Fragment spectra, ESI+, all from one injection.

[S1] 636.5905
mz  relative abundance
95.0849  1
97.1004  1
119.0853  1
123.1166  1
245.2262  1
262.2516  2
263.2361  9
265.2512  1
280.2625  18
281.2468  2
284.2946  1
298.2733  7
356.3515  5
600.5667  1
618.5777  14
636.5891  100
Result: Probably Cer 40:2;O3, C40H77NO4, as [M+H]+. RT = 24.0 min.
Peak assignments: 245.2262 C18H29+; 262.2516 C18H32N+; 263.2361 C18H31O+; 265.2512 C18H33O+; 280.2625 C18H34NO+; 281.2468 C18H33O2+; 284.2946 C18H38NO+; 298.2733 C18H36NO2+; 356.3515 C22H46NO2+; 600.5667 C40H74NO2+; 618.5777 C40H76NO3+; 636.5891 C40H78NO4+ precursor

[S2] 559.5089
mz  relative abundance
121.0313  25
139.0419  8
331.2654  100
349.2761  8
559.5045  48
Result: Ranked ion formulas (unconfirmed): C34H71O3S+ 0.36. RT = 23.8 min

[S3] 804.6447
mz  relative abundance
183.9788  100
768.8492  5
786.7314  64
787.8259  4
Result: Best ion formula, uncertain: C45H91NO8P+. RT = 23.8 min

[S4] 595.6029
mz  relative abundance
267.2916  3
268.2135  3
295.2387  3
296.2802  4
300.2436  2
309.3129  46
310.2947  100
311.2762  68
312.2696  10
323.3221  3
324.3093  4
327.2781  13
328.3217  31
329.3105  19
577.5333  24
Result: Best ion formula, uncertain: C38H77N2O2+. The selected precursor is its M+2 isotope peak. RT = 24.3 min

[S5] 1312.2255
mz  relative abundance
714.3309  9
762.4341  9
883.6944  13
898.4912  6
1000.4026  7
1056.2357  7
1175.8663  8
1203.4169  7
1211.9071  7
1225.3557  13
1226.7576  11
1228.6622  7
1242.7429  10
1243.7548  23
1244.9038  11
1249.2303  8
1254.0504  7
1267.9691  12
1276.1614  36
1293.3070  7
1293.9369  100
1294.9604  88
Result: Ion formula C80H163N2O10+; adduct and structure open. This ion alone may not settle the call. Some main peaks are unassigned, so the spectrum may be mixed. RT = 23.9 min

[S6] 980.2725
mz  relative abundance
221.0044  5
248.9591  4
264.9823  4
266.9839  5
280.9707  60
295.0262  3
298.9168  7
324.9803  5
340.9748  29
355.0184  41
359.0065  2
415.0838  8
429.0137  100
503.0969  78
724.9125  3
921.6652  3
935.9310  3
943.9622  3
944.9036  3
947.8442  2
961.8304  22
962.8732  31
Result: Likely siloxane background ion. A better scan would help confirm this. RT = 25.0 min

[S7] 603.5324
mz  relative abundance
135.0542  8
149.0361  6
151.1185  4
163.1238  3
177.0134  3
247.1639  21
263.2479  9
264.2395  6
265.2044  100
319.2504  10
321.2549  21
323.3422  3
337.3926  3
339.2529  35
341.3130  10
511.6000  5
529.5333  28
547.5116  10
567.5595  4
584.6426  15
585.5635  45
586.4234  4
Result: Ion formula C39H71O4+; adduct and structure open. A better scan would help confirm this. RT = 23.7 min

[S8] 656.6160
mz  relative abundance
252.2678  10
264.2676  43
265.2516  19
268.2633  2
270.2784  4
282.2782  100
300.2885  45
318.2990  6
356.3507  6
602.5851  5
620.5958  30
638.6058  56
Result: Tentatively the lipid Cer 40:0;O4 (C40H81NO5, [M+H]+). RT = 24.2 min.
Peak assignments: 252.2678 C17H34N+; 264.2676 C18H34N+; 265.2516 C18H33O+; 270.2784 C17H36NO+; 282.2782 C18H36NO+; 300.2885 C18H38NO2+; 318.2990 C18H40NO3+; 356.3507 C22H46NO2+; 602.5851 C40H76NO2+; 620.5958 C40H78NO3+; 638.6058 C40H80NO4+

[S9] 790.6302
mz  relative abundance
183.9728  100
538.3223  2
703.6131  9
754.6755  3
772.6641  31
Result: Best ion formula, uncertain: C44H89NO8P+. Some main peaks are unassigned, so the spectrum may be mixed. RT = 23.0 min

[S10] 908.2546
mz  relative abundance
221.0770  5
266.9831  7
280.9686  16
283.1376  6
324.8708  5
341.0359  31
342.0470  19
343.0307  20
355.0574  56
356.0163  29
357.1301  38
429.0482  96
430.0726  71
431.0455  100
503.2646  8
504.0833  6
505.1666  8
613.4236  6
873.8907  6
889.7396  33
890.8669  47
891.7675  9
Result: Likely siloxane background ion. A better scan would help confirm this. RT = 24.4 min

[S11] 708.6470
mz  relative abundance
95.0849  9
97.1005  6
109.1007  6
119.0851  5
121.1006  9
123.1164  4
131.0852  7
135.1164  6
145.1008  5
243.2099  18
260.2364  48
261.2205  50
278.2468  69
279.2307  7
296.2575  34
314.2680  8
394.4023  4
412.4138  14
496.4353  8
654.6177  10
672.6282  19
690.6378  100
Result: Probably Cer 44:2;O4, C44H85NO5, as [M+H]+. RT = 23.4 min.
Peak assignments: 95.0849 C7H11+; 97.1005 C7H13+; 109.1007 C8H13+; 119.0851 C9H11+; 121.1006 C9H13+; 123.1164 C9H15+; 131.0852 C10H11+; 135.1164 C10H15+; 145.1008 C11H13+; 243.2099 C18H27+; 260.2364 C18H30N+; 261.2205 C18H29O+; 278.2468 C18H32NO+; 279.2307 C18H31O2+; 296.2575 C18H34NO2+; 314.2680 C18H36NO3+; 394.4023 C26H52NO+; 412.4138 C26H54NO2+; 496.4353 C30H58NO4+; 654.6177 C44H80NO2+; 672.6282 C44H82NO3+; 690.6378 C44H84NO4+

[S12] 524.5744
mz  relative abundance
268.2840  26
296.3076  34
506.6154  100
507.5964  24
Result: Likely inorganic or metal-containing ion. RT = 24.9 min

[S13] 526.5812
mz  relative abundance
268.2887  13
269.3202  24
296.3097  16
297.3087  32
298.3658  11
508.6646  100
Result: Best ion formula, uncertain: C35H74NO+. The selected precursor is its M+2 isotope peak. RT = 24.6 min

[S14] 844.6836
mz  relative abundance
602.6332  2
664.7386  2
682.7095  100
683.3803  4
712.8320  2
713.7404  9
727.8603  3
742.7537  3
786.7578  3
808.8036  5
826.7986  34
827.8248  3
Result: Best ion formula, uncertain: C48H94NO10+. A better scan would help confirm this. RT = 23.1 min

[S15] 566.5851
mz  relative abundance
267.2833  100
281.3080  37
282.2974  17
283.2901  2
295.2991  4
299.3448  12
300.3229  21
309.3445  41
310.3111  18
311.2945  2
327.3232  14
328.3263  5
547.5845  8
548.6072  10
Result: Best ion formula, uncertain: C37H76NO2+. A better scan would help confirm this. Some main peaks are unassigned, so the spectrum may be mixed. RT = 23.1 min

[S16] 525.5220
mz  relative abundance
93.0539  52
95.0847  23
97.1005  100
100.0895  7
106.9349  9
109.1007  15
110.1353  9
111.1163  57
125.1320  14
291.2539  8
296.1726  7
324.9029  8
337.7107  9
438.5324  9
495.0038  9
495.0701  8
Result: Tentatively the lipid MG O-31:1 (C34H68O3, [M+H]+). RT = 24.1 min.
Peak assignments: 93.0539 C3H9O3+; 95.0847 C7H11+; 97.1005 C7H13+; 109.1007 C8H13+; 111.1163 C8H15+; 125.1320 C9H17+

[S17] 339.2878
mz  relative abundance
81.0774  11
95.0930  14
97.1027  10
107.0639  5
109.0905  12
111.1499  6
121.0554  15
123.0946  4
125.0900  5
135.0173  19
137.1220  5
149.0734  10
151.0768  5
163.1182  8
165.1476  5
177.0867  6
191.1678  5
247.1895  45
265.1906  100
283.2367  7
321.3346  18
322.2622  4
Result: Ion formula C21H39O3+; adduct and structure open. A better scan would help confirm this. Some main peaks are unassigned, so the spectrum may be mixed. RT = 23.7 min

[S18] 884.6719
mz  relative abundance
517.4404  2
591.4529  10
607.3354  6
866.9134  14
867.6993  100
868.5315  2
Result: Ion formula C57H90NO6+; adduct and structure open. A better scan would help confirm this. Some main peaks are unassigned, so the spectrum may be mixed. RT = 23.4 min

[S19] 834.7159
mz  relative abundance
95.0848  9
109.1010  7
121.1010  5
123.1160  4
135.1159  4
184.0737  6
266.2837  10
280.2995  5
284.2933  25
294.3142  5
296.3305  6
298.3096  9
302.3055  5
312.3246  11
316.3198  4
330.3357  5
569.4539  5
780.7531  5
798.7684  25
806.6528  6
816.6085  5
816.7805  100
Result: Low-mass fragments fit 121.1010 C9H13+, 109.1010 C8H13+, 95.0848 C7H11+. RT = 25.0 min

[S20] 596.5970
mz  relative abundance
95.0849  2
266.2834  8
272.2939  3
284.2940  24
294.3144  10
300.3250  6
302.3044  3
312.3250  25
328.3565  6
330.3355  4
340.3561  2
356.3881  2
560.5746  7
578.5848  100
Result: Probably Cer 38:0;O2, C38H77NO3, as [M+H]+. RT = 24.2 min.
Peak assignments: 266.2834 C18H36N+; 284.2940 C18H38NO+; 294.3144 C20H40N+; 300.3250 C19H42NO+; 312.3250 C20H42NO+; 328.3565 C21H46NO+; 560.5746 C38H74NO+; 578.5848 C38H76NO2+

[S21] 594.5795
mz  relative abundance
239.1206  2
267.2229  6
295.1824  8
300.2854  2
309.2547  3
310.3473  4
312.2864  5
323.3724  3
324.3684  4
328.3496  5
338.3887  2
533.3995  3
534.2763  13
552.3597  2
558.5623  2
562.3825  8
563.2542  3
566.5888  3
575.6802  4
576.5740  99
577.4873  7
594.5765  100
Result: Best ion formula, uncertain: C38H76NO3+. RT = 24.0 min

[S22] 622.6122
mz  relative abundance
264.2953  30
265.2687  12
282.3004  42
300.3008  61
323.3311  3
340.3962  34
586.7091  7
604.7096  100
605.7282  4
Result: Best ion formula, uncertain: C40H80NO3+. This ion alone may not settle the call. RT = 24.3 min

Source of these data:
Source given for the study: soil microbial community
Mass spectrometer: LTQ Orbitrap Velos Pro
This injection: method: LC-MS/MS positive mode, reversed-phase lipidomics; material: arid grassland soil; treatment: rewetting with water to 19% gravimetric water; time: 20 min after wet-up
Study: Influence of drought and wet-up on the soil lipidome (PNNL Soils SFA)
